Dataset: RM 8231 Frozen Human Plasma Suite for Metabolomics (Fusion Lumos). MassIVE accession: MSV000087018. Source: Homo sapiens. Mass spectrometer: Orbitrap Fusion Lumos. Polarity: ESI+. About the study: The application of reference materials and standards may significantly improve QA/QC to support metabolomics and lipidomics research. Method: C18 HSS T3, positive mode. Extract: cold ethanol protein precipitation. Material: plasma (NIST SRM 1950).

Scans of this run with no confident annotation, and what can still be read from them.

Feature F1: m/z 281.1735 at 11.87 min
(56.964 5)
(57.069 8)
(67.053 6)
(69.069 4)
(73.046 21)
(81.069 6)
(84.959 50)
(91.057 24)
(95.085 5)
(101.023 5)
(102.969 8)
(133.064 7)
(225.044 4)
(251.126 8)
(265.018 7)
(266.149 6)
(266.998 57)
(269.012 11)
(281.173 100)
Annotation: Tentative composition C16H25O4+. Some main peaks are unassigned, so the spectrum may be mixed.

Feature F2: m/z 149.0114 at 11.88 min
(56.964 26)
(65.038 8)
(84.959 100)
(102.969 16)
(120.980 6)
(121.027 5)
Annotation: Probably not a sample metabolite as such: calcium adduct ion, CaC3H9O4+. This scan alone may not settle the call. Confidence 0.94.

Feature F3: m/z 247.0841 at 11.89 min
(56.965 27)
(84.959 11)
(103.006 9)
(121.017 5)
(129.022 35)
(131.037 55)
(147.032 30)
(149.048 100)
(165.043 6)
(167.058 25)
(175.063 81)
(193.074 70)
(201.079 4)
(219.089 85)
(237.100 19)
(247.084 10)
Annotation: Probably not a sample metabolite as such: calcium adduct ion, CaC9H19O5+. Confidence 0.96.

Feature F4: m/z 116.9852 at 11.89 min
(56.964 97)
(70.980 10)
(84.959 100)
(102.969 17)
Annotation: Reads as inorganic or metal-containing ion. Confidence 0.80.

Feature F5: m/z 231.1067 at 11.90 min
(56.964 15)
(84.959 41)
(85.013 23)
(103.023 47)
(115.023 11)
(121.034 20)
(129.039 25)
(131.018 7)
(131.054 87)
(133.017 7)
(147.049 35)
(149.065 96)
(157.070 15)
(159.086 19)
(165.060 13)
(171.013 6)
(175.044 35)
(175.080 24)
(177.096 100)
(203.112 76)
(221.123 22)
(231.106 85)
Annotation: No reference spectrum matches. Formula: undetermined. Mass differences fit CO to 203.112, C4H8 to 175.044.

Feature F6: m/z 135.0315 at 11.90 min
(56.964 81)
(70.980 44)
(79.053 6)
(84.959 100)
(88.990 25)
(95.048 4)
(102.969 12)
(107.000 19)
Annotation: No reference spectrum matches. Formula: undetermined. Mass differences fit C2H4 to 107.000, C2H6O to 88.990.

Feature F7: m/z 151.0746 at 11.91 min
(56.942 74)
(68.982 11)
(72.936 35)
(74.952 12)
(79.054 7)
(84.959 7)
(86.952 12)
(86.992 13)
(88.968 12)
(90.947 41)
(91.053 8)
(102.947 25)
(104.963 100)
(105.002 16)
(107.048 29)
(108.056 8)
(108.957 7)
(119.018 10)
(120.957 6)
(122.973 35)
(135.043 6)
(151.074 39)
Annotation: Tentative composition C9H11O2+. This ion alone may not settle the call. Some main peaks are unassigned, so the spectrum may be mixed.

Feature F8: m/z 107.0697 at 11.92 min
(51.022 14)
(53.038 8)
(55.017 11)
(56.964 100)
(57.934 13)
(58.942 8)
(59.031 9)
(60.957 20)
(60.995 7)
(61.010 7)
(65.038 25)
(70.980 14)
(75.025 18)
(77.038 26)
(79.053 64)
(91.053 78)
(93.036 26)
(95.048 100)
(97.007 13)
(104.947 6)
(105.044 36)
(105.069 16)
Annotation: Tentative composition C4H11O3+. The call may need more than this one scan. Some main peaks are unassigned, so the spectrum may be mixed.

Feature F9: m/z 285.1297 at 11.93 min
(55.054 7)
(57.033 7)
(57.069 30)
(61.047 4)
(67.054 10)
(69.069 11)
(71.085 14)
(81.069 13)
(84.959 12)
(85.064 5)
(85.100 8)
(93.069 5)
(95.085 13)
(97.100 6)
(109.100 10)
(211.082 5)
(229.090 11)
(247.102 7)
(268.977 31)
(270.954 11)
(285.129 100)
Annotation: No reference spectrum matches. Formula: undetermined. Small ions: 109.100 C8H13+, 95.085 C7H11+, 85.100 C6H13+, 81.069 C6H9+, 71.085 C5H11+, 69.069 C5H9+, 67.054 C5H7+, 57.069 C4H9+.

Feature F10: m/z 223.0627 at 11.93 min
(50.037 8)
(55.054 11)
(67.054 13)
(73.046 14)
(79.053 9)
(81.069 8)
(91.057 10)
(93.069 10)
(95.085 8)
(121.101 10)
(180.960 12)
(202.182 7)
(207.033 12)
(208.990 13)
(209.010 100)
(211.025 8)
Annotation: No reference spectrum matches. Formula: undetermined. Small ions: 95.085 C7H11+, 93.069 C7H9+, 81.069 C6H9+, 79.053 C6H7+, 67.054 C5H7+, 55.054 C4H7+.

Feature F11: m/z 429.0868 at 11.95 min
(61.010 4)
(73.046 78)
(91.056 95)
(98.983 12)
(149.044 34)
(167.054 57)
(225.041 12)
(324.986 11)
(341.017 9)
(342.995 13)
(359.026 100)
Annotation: Reads as siloxane background ion. Confidence 0.95.

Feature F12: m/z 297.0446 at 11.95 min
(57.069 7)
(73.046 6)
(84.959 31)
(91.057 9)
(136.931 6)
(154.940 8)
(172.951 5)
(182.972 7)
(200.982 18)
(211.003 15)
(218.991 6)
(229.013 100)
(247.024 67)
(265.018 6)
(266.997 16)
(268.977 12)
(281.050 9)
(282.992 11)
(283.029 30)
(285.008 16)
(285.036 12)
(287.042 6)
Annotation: Assigned ions: 283.029 C12H12ClN2O2S+, 266.997 C11H8ClN2O2S+, 265.018 C12H10ClN2OS+, 57.069 C4H9+. Tentative composition C13H14ClN2O2S+. Some main peaks are unassigned, so the spectrum may be mixed.

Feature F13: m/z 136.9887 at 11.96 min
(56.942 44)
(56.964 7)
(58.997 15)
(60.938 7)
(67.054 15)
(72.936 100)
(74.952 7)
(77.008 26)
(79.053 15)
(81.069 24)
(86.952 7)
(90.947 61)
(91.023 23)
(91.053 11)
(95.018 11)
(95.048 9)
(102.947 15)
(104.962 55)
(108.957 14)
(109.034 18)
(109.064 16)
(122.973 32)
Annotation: Probably not a sample metabolite as such: iron adduct ion, FeC2H9O3+. Confidence 0.97.

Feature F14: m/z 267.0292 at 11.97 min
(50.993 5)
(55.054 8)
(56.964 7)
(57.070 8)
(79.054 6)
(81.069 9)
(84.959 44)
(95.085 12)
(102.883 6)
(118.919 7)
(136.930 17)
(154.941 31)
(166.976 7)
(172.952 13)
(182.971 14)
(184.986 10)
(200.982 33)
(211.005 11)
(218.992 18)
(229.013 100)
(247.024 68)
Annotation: Reads as metal adduct ion. Confidence 0.58.

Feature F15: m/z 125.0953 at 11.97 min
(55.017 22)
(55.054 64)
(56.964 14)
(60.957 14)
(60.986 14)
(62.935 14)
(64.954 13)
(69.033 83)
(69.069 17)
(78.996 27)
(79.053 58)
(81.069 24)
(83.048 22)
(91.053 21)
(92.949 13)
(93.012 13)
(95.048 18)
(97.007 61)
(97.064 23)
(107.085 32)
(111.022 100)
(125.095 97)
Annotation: C8H13O+; most likely C8H12O as [M+H]+. No structure assigned. Confidence 0.73.

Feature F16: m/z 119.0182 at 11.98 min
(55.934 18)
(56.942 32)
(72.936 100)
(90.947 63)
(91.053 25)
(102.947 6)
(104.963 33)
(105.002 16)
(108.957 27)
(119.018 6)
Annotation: Reads as inorganic or metal-containing ion. Confidence 0.80.

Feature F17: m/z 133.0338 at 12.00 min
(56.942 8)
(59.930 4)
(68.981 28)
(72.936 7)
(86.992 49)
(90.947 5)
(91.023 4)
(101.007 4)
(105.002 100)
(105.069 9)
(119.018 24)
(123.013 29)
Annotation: Probably not a sample metabolite as such: magnesium adduct ion, MgC3H9O4+. Confidence 0.97.

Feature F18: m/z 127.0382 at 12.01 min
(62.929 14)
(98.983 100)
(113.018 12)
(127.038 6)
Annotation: Ion formula C6H7O3+; adduct and structure open. This scan alone may not settle the call. Some main peaks are unassigned, so the spectrum may be mixed.

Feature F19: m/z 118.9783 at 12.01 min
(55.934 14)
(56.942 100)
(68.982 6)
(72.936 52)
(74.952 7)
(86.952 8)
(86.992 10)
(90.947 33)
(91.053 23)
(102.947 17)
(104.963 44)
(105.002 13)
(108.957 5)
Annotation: Reads as inorganic or metal-containing ion. Confidence 0.80.

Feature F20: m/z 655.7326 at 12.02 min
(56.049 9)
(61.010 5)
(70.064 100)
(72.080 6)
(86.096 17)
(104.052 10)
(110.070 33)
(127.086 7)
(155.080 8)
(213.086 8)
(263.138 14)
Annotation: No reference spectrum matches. Formula: undetermined. Small ions: 155.080 C7H11N2O2+, 127.086 C6H11N2O+, 110.070 C5H8N3+, 86.096 C5H12N+, 72.080 C4H10N+, 70.064 C4H8N+, 56.049 C3H6N+. Possible markers: 110.070 (histidine immonium), 86.096 (leucine or isoleucine immonium), 70.064 (proline immonium).

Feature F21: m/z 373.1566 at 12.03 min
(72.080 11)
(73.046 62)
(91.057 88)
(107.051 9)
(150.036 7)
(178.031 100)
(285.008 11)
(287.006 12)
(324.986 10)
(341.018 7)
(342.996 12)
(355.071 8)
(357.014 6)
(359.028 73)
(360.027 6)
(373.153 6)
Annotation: Main product ions: 178.031 C9H8NOS+, 107.051 C4H11OS+, 91.057 C4H11S+, 72.080 C4H10N+. Likely Desacetyldiltiazem, COc1ccc(C2Sc3ccccc3N(CCN(C)C)C(=O)C2O)cc1 (C20H24N2O3S, [M+H]+). Class: Benzothiazepines. Confidence 0.73.
Possible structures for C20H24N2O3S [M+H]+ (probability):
  Desacetyldiltiazem, COc1ccc(C2Sc3ccccc3N(CCN(C)C)C(=O)C2O)cc1 73%
  none of these 27%

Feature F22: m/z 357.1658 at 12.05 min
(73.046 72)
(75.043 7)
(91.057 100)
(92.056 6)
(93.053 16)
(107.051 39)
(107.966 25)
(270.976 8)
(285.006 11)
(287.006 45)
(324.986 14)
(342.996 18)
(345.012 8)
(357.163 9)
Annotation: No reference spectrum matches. Formula: undetermined. Small ions: 93.053 C3H9O3+, 75.043 C3H7O2+.
